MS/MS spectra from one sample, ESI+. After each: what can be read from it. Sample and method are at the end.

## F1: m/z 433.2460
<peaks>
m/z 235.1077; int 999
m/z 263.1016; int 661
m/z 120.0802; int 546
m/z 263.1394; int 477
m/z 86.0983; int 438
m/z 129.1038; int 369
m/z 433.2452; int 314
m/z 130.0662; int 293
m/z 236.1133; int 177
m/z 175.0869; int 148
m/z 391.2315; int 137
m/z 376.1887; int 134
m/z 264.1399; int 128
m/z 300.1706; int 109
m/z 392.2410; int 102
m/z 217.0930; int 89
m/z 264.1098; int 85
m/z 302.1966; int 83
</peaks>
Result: Small ions: 130.0662 C9H8N+, 129.1038 C6H13N2O+. Often a marker: 130.0662 (indole methylene); isomers are possible. Elutes at 3.2 min.

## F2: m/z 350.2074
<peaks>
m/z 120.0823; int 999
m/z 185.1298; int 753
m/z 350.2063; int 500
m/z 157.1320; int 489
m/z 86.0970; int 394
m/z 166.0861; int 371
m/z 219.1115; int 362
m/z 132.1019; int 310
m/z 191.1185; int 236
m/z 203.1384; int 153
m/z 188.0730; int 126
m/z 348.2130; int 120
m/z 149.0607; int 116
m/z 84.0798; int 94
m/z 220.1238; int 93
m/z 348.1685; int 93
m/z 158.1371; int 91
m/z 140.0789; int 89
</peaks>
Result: Tentatively Ala-Leu-Phe, CC(C)CC(NC(=O)C(C)N)C(=O)NC(Cc1ccccc1)C(=O)O or a related isomer (C18H27N3O4, [M+H]+). Class: Polypeptides. Elutes at 2.7 min.
Chance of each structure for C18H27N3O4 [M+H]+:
  Ala-Leu-Phe, CC(C)CC(NC(=O)C(C)N)C(=O)NC(Cc1ccccc1)C(=O)O (40%)
  Ala-Ile-Phe, CCC(C)C(NC(=O)C(C)N)C(=O)NC(Cc1ccccc1)C(=O)O (4%)
  Ala-Phe-Leu, CC(C)CC(NC(=O)C(Cc1ccccc1)NC(=O)C(C)N)C(=O)O (3%)
  other (53%)
Fragment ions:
  84.0798: C5H10N+
  86.0970: C5H12N+
  120.0823: C8H10N+
  132.1019: C6H14NO2+
  149.0607: C9H9O2+
  166.0861: C9H12NO2+
  185.1298: C9H17N2O2+
  191.1185: C11H15N2O+
  203.1384: C9H19N2O3+
  219.1115: C12H15N2O2+
  350.2063: C18H28N3O4+ precursor

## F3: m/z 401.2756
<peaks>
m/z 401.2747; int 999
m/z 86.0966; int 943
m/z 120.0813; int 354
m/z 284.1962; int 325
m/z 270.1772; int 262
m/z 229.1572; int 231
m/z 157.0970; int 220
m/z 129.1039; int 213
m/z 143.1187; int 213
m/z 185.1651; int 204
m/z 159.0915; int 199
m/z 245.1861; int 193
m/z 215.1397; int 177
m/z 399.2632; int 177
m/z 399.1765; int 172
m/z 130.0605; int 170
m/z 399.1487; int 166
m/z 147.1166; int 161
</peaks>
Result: Likely formula C19H36N4O5 ([M+H]+, ion C19H37N4O5+). A better scan would help confirm this. Elutes at 2.7 min.
Fragment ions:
  86.0966: C5H12N+
  120.0813: C8H10N+
  130.0605: C4H8N3O2+
  143.1187: C7H15N2O+
  147.1166: C11H15+
  157.0970: C7H13N2O2+
  159.0915: C10H11N2+
  185.1651: C10H21N2O+
  215.1397: C10H19N2O3+
  229.1572: C16H21O+
  245.1861: C12H25N2O3+
  284.1962: C14H26N3O3+
  401.2747: C19H37N4O5+ precursor

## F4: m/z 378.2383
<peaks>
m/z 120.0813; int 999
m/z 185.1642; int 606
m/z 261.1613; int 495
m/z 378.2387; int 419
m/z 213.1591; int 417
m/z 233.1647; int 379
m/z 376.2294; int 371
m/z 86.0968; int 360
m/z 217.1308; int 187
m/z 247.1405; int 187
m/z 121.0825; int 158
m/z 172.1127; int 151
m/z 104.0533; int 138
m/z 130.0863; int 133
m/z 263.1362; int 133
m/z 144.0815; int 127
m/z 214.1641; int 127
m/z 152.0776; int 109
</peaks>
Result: Best ion formula, uncertain: C20H32N3O4+. Elutes at 2.8 min.
Chance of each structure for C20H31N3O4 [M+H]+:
  Phe-Leu-Val, CC(C)CC(NC(=O)C(N)Cc1ccccc1)C(=O)NC(C(=O)O)C(C)C (8%)
  Phe-Ile-Val, CCC(C)C(NC(=O)C(N)Cc1ccccc1)C(=O)NC(C(=O)O)C(C)C (6%)
  Leu-Val-Phe, CC(C)CC(N)C(=O)NC(C(=O)NC(Cc1ccccc1)C(=O)O)C(C)C (5%)
  Ile-Val-Phe, CCC(C)C(N)C(=O)NC(C(=O)NC(Cc1ccccc1)C(=O)O)C(C)C (5%)
  Leu-Phe-Val, CC(C)CC(N)C(=O)NC(Cc1ccccc1)C(=O)NC(C(=O)O)C(C)C (4%)
  other (72%)
Fragment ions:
  86.0968: C5H12N+
  120.0813: C8H10N+
  130.0863: C6H12NO2+
  144.0815: C10H10N+
  172.1127: C12H14N+
  185.1642: C10H21N2O+
  213.1591: C11H21N2O2+
  233.1647: C14H21N2O+
  261.1613: C15H21N2O2+
  378.2387: C20H32N3O4+ precursor

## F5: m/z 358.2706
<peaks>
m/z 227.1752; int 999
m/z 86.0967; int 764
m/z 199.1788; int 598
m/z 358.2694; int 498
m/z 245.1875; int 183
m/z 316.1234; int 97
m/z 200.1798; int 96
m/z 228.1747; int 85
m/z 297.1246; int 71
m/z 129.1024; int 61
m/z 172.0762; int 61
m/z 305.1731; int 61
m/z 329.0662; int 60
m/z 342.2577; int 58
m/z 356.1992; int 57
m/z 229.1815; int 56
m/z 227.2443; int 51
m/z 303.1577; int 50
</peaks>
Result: Likely formula C18H35N3O4 ([M+H]+, ion C18H36N3O4+). Elutes at 2.8 min.
Chance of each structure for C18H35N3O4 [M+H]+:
  Leu-leu-leu, CC(C)CC(N)C(=O)NC(CC(C)C)C(=O)NC(CC(C)C)C(=O)O (14%)
  Ile-Ile-Ile, CCC(C)C(N)C(=O)NC(C(=O)NC(C(=O)O)C(C)CC)C(C)CC (4%)
  Ile-Leu-Leu, CCC(C)C(N)C(=O)NC(CC(C)C)C(=O)NC(CC(C)C)C(=O)O (3%)
  Leu-Ile-Leu, CCC(C)C(NC(=O)C(N)CC(C)C)C(=O)NC(CC(C)C)C(=O)O (3%)
  other (76%)
Fragment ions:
  86.0967: C5H12N+
  129.1024: C6H13N2O+
  172.0762: C11H10NO+
  227.1752: C12H23N2O2+
  228.1747: C16H22N+
  245.1875: C12H25N2O3+
  358.2694: C18H36N3O4+ precursor

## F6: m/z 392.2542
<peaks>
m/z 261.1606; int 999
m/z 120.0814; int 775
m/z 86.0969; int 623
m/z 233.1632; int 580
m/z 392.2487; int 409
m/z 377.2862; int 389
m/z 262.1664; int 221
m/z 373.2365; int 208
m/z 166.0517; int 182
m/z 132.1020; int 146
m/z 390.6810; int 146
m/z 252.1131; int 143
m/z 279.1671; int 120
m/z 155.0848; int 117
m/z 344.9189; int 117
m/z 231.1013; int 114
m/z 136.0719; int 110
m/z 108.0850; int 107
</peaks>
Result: Likely formula C21H33N3O4 ([M+H]+, ion C21H34N3O4+). Elutes at 3.1 min.
Chance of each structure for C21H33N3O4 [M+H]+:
  Leu-Phe-Leu, CC(C)CC(N)C(=O)NC(Cc1ccccc1)C(=O)NC(CC(C)C)C(=O)O (6%)
  Phe-Leu-Leu, CC(C)CC(NC(=O)C(CC(C)C)NC(=O)C(N)Cc1ccccc1)C(=O)O (6%)
  Phe-Leu-Ile, CCC(C)C(NC(=O)C(CC(C)C)NC(=O)C(N)Cc1ccccc1)C(=O)O (3%)
  Leu-Phe-Ile, CCC(C)C(NC(=O)C(Cc1ccccc1)NC(=O)C(N)CC(C)C)C(=O)O (3%)
  Phe-Ile-Leu, CCC(C)C(NC(=O)C(N)Cc1ccccc1)C(=O)NC(CC(C)C)C(=O)O (3%)
  other (79%)
Fragment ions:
  86.0969: C5H12N+
  120.0814: C8H10N+
  132.1020: C6H14NO2+
  136.0719: C3H10N3O3+
  155.0848: C12H11+
  231.1013: C14H15O3+
  261.1606: C15H21N2O2+

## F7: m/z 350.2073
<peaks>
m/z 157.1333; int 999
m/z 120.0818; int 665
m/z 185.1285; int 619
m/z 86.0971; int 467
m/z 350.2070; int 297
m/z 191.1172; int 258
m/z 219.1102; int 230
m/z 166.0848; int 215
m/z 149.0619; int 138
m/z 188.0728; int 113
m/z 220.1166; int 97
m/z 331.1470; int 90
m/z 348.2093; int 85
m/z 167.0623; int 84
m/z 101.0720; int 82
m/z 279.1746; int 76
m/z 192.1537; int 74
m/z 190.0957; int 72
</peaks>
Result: Tentatively Ala-Leu-Phe, CC(C)CC(NC(=O)C(C)N)C(=O)NC(Cc1ccccc1)C(=O)O or a related isomer (C18H27N3O4, [M+H]+). Class: Polypeptides. Elutes at 2.7 min.
Chance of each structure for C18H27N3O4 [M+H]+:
  Ala-Leu-Phe, CC(C)CC(NC(=O)C(C)N)C(=O)NC(Cc1ccccc1)C(=O)O (40%)
  Ala-Ile-Phe, CCC(C)C(NC(=O)C(C)N)C(=O)NC(Cc1ccccc1)C(=O)O (4%)
  Ala-Phe-Leu, CC(C)CC(NC(=O)C(Cc1ccccc1)NC(=O)C(C)N)C(=O)O (3%)
  other (53%)
Fragment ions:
  86.0971: C5H12N+
  101.0720: C4H9N2O+
  120.0818: C8H10N+
  157.1333: C8H17N2O+
  185.1285: C9H17N2O2+
  191.1172: C11H15N2O+
  350.2070: C18H28N3O4+ precursor

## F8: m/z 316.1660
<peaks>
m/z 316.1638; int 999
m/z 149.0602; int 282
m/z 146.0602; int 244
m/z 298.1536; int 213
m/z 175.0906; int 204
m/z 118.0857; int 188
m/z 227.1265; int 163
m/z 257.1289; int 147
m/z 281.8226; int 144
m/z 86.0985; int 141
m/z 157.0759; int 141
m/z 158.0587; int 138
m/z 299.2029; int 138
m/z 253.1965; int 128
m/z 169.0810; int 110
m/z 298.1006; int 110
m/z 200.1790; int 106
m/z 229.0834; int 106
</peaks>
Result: Best ion formula, uncertain: C17H22N3O3+. Elutes at 3.1 min.

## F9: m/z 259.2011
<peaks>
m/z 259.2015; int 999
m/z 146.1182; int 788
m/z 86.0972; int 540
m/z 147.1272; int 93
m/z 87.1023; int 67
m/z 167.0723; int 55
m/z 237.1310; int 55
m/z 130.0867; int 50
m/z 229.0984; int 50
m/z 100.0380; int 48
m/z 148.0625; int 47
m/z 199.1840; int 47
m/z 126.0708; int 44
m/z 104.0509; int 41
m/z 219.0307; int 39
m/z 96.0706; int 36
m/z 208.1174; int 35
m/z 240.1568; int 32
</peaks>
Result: Likely formula C13H26N2O3 ([M+H]+, ion C13H27N2O3+). A better scan would help confirm this. Elutes at 2.7 min.
Chance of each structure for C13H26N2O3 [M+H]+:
  Leu-leu-ome, COC(=O)C(CC(C)C)NC(=O)C(N)CC(C)C (13%)
  CCC(C)C(NC(=O)C(N)CC(C)C)C(=O)OC (in silico) (7%)
  methyl 2-(3-isopentylureido)-3-methylpentanoate, CCC(C)C(NC(=O)NCCC(C)C)C(=O)OC (3%)
  other (77%)
Fragment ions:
  86.0972: C5H12N+
  104.0509: C7H6N+
  130.0867: C6H12NO2+
  146.1182: C7H16NO2+
  259.2015: C13H27N2O3+ precursor

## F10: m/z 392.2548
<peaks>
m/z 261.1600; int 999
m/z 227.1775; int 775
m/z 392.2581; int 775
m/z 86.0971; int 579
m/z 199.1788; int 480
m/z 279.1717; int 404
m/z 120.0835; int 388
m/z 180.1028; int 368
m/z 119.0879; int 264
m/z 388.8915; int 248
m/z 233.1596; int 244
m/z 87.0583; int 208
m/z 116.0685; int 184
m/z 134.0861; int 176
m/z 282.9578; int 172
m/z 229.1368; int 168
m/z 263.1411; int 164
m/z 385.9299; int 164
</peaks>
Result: Best ion formula, uncertain: C21H34N3O4+. Elutes at 3.0 min.

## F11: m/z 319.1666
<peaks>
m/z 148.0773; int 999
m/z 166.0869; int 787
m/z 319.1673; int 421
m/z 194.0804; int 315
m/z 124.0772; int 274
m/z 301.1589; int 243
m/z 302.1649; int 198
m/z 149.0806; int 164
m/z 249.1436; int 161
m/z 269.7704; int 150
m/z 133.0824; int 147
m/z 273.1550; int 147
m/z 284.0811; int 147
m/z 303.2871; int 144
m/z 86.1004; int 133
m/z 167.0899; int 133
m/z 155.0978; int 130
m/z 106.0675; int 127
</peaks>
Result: Ion formula C17H23N2O4+; adduct and structure open. A better scan would help confirm this. Some main peaks are unassigned, so the spectrum may be mixed. Elutes at 3.2 min.

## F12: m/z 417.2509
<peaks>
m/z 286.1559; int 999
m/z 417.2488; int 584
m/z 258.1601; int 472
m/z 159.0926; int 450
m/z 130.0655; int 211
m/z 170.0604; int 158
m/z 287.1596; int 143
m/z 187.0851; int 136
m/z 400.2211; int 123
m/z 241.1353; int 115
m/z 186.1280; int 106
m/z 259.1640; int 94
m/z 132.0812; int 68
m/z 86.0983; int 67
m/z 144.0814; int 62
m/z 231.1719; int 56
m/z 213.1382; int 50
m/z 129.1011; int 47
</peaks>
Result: Tentatively CCC(C)C(NC(=O)C(NC(=O)C(N)Cc1c[nH]c2ccccc12)C(C)C)C(=O)O or a related isomer (C22H32N4O4, [M+H]+). Elutes at 3.1 min.
Chance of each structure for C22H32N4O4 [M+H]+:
  CC(C)CC(NC(=O)C(NC(=O)C(N)Cc1c[nH]c2ccccc12)C(C)C)C(=O)O (14%)
  CCC(C)C(NC(=O)C(NC(=O)C(N)Cc1c[nH]c2ccccc12)C(C)C)C(=O)O (10%)
  other (76%)
Fragment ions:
  129.1011: C6H13N2O+
  130.0655: C9H8N+
  132.0812: C9H10N+
  144.0814: C10H10N+
  159.0926: C10H11N2+
  170.0604: C11H8NO+
  186.1280: C13H16N+
  213.1382: C14H17N2+
  231.1719: C11H23N2O3+
  241.1353: C15H17N2O+
  258.1601: C15H20N3O+
  286.1559: C16H20N3O2+
  400.2211: C22H30N3O4+ loss of NH3

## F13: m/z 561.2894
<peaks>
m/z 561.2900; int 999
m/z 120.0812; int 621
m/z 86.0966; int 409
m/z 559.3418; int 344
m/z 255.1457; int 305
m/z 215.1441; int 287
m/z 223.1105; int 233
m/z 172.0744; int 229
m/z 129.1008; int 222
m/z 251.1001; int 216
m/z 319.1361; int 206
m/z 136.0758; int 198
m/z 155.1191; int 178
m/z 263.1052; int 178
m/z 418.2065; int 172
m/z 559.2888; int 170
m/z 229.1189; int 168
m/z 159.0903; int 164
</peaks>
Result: Best ion formula, uncertain: C23H41N6O10+. The call may need more than this one scan. Elutes at 3.2 min.
Fragment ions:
  86.0966: C5H12N+
  120.0812: C8H10N+
  136.0758: C8H10NO+
  155.1191: C8H15N2O+
  215.1441: C15H19O+
  251.1001: C7H15N4O6+
  561.2900: C23H41N6O10+ precursor

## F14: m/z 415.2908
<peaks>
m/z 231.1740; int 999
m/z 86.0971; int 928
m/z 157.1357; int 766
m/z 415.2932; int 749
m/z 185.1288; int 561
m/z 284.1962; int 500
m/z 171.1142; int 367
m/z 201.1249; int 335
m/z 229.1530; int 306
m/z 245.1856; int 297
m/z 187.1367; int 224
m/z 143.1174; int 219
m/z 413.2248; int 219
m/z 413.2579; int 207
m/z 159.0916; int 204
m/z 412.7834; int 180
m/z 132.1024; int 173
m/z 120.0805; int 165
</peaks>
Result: Likely formula C20H38N4O5 ([M+H]+, ion C20H39N4O5+). A better scan would help confirm this. Elutes at 2.7 min.
Fragment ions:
  86.0971: C5H12N+
  120.0805: C8H10N+
  132.1024: C6H14NO2+
  143.1174: C7H15N2O+
  159.0916: C10H11N2+
  171.1142: C8H15N2O2+
  185.1288: C9H17N2O2+
  201.1249: C9H17N2O3+
  229.1530: C11H21N2O3+
  245.1856: C12H25N2O3+
  284.1962: C14H26N3O3+
  415.2932: C20H39N4O5+ precursor

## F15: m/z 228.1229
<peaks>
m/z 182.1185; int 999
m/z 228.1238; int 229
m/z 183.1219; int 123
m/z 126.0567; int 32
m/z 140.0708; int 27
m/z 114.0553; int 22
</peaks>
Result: Best ion formula, uncertain: C11H18NO4+. A better scan would help confirm this. Elutes at 3.0 min.
Fragment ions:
  182.1185: C10H16NO2+ loss of CH2O2
  228.1238: C11H18NO4+ precursor

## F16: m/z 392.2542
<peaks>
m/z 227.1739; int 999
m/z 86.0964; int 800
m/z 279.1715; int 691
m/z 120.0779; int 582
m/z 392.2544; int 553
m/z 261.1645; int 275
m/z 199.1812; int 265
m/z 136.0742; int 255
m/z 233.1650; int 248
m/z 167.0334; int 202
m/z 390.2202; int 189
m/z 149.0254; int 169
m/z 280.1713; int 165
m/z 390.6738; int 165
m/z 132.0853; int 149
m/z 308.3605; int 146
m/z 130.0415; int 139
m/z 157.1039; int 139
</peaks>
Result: Likely formula C21H33N3O4 ([M+H]+, ion C21H34N3O4+). A better scan would help confirm this. Elutes at 3.0 min.
Chance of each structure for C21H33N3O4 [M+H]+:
  Phe-Leu-Leu, CC(C)CC(NC(=O)C(CC(C)C)NC(=O)C(N)Cc1ccccc1)C(=O)O (12%)
  Phe-Ile-Leu, CCC(C)C(NC(=O)C(N)Cc1ccccc1)C(=O)NC(CC(C)C)C(=O)O (11%)
  Leu-Phe-Leu, CC(C)CC(N)C(=O)NC(Cc1ccccc1)C(=O)NC(CC(C)C)C(=O)O (5%)
  Phe-Leu-Ile, CCC(C)C(NC(=O)C(CC(C)C)NC(=O)C(N)Cc1ccccc1)C(=O)O (4%)
  Phe-Ile-Ile, CCC(C)C(NC(=O)C(NC(=O)C(N)Cc1ccccc1)C(C)CC)C(=O)O (3%)
  other (65%)
Fragment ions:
  86.0964: C5H12N+
  167.0334: C8H7O4+
  199.1812: C11H23N2O+
  227.1739: C12H23N2O2+
  233.1650: C14H21N2O+
  261.1645: C20H21+
  279.1715: C15H23N2O3+
  280.1713: C19H22NO+
  392.2544: C21H34N3O4+ precursor

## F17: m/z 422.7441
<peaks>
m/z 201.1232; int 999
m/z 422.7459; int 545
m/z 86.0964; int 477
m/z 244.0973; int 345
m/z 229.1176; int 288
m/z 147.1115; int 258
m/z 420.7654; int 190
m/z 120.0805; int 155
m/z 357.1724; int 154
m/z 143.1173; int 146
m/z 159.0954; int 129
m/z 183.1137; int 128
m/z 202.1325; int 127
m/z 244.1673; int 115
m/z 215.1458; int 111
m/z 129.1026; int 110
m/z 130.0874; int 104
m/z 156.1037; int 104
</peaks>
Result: Small ions: 130.0874 C6H12NO2+, 86.0964 C5H12N+. Often a marker: 86.0964 (leucine or isoleucine immonium); isomers are possible. Elutes at 2.7 min.

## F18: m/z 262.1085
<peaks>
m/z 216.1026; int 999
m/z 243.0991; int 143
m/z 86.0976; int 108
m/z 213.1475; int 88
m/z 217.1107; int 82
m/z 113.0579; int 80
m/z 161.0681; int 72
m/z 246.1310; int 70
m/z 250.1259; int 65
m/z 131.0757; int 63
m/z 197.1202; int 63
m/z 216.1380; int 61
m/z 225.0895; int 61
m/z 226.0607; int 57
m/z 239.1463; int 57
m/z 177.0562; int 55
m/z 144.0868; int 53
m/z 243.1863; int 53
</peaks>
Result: Best ion formula, uncertain: C14H16NO4+. Elutes at 3.2 min.
Fragment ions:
  177.0562: C10H9O3+ loss of C4H7NO
  216.1026: C13H14NO2+ loss of CH2O2

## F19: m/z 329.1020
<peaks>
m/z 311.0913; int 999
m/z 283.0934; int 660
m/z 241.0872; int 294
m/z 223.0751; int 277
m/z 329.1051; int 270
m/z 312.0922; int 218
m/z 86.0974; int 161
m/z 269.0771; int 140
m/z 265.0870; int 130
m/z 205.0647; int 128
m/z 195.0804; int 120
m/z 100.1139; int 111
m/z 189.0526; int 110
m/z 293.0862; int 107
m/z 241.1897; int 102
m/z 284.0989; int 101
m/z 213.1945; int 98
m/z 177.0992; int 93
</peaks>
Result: Mass differences fit H2O to 311.0913, CH2O2 + H2O to 265.0870. Small ions: 86.0974 C5H12N+. Often a marker: 86.0974 (leucine or isoleucine immonium); isomers are possible. Elutes at 2.8 min.

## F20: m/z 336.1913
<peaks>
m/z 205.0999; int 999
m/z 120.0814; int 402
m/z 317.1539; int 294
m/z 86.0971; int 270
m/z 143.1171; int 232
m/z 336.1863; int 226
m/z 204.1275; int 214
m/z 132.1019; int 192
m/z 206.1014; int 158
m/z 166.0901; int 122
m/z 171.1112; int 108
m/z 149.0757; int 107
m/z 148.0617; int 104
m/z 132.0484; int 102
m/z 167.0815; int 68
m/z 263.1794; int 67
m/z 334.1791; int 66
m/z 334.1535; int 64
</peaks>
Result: Best ion formula, uncertain: C17H26N3O4+. Elutes at 2.6 min.
Chance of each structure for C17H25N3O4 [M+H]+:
  Phe-Gly-Leu, CC(C)CC(NC(=O)CNC(=O)C(N)Cc1ccccc1)C(=O)O (16%)
  Gly-Leu-Phe, CC(C)CC(NC(=O)CN)C(=O)NC(Cc1ccccc1)C(=O)O (12%)
  Phe-Gly-Ile, CCC(C)C(NC(=O)CNC(=O)C(N)Cc1ccccc1)C(=O)O (8%)
  Leu-Gly-Phe, CC(C)CC(N)C(=O)NCC(=O)NC(Cc1ccccc1)C(=O)O (7%)
  other (57%)
Fragment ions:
  86.0971: C5H12N+
  120.0814: C8H10N+
  132.1019: C6H14NO2+
  143.1171: C7H15N2O+
  148.0617: C5H10NO4+
  167.0815: C8H11N2O2+
  205.0999: C16H13+

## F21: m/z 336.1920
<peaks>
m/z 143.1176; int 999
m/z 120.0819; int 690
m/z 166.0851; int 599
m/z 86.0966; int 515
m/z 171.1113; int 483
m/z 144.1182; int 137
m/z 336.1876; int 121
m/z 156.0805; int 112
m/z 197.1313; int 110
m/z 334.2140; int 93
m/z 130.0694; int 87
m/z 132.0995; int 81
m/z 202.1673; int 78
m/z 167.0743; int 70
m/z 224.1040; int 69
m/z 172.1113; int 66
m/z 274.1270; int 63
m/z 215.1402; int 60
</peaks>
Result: Tentatively Gly-Leu-Phe, CC(C)CC(NC(=O)CN)C(=O)NC(Cc1ccccc1)C(=O)O or a related isomer (C17H25N3O4, [M+H]+). Elutes at 2.7 min.
Chance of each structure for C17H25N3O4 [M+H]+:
  Gly-Leu-Phe, CC(C)CC(NC(=O)CN)C(=O)NC(Cc1ccccc1)C(=O)O (29%)
  Gly-Ile-Phe, CCC(C)C(NC(=O)CN)C(=O)NC(Cc1ccccc1)C(=O)O (3%)
  other (68%)
Fragment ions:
  86.0966: C5H12N+
  120.0819: C8H10N+
  143.1176: C7H15N2O+
  156.0805: C11H10N+
  166.0851: C9H12NO2+
  172.1113: C12H14N+
  197.1313: C15H17+
  215.1402: C10H19N2O3+
  224.1040: C10H14N3O3+

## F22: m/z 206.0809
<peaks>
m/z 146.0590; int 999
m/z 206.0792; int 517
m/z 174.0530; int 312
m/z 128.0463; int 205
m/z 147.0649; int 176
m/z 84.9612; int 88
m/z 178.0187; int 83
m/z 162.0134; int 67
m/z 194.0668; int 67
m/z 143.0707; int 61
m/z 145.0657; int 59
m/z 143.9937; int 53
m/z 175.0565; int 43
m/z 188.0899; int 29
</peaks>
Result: Likely calcium adduct ion: CaC5H16N3O3+. Elutes at 2.9 min.

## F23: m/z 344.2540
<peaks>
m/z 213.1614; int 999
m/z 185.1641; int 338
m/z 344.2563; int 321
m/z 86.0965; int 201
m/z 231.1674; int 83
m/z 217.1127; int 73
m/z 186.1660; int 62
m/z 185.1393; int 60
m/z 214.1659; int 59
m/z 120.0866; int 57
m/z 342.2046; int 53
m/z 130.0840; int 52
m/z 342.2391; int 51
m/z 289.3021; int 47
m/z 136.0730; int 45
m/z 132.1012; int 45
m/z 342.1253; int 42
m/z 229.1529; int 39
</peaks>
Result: Likely formula C17H33N3O4 ([M+H]+, ion C17H34N3O4+). A better scan would help confirm this. Elutes at 2.7 min.
Chance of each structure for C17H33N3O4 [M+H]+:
  Ile-Val-Ile, CCC(C)C(N)C(=O)NC(C(=O)NC(C(=O)O)C(C)CC)C(C)C (11%)
  Leu-Val-Leu, CC(C)CC(N)C(=O)NC(C(=O)NC(CC(C)C)C(=O)O)C(C)C (5%)
  Leu-Val-Ile, CCC(C)C(NC(=O)C(NC(=O)C(N)CC(C)C)C(C)C)C(=O)O (5%)
  Val-Ile-Ile, CCC(C)C(NC(=O)C(NC(=O)C(N)C(C)C)C(C)CC)C(=O)O (4%)
  Val-Ile-Leu, CCC(C)C(NC(=O)C(N)C(C)C)C(=O)NC(CC(C)C)C(=O)O (4%)
  other (71%)
Fragment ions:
  86.0965: C5H12N+
  132.1012: C6H14NO2+
  185.1641: C10H21N2O+
  213.1614: C11H21N2O2+
  344.2563: C17H34N3O4+ precursor

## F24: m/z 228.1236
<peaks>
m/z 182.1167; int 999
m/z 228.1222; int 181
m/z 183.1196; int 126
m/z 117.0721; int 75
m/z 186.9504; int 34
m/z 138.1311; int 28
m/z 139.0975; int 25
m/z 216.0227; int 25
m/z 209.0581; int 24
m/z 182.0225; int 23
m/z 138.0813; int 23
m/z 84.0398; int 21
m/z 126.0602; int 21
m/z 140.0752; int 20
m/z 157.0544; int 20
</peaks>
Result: Best ion formula, uncertain: C11H18NO4+. A better scan would help confirm this. Elutes at 2.9 min.
Fragment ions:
  182.1167: C10H16NO2+ loss of CH2O2
  228.1222: C11H18NO4+ precursor

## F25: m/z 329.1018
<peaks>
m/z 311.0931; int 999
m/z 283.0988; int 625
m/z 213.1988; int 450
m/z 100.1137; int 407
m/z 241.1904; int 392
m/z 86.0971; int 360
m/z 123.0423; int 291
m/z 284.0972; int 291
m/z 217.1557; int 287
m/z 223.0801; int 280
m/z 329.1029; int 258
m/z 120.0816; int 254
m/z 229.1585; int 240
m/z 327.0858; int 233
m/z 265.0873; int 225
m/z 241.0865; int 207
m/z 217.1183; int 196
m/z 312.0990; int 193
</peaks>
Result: Mass differences fit H2O to 311.0931, CH2O2 + H2O to 265.0873. Small ions: 120.0816 C8H10N+, 86.0971 C5H12N+. Often a marker: 120.0816 (phenylalanine immonium), 86.0971 (leucine or isoleucine immonium); isomers are possible. Elutes at 2.8 min.

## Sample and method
Organism: Mus musculus
Acquired on: Bruker impact HD (Q-TOF)
Preparation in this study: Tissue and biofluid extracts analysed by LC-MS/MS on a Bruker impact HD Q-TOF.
Treatment: poly(I:C) (maternal immune stimulation)
Time: embryonic day 17.5
Title: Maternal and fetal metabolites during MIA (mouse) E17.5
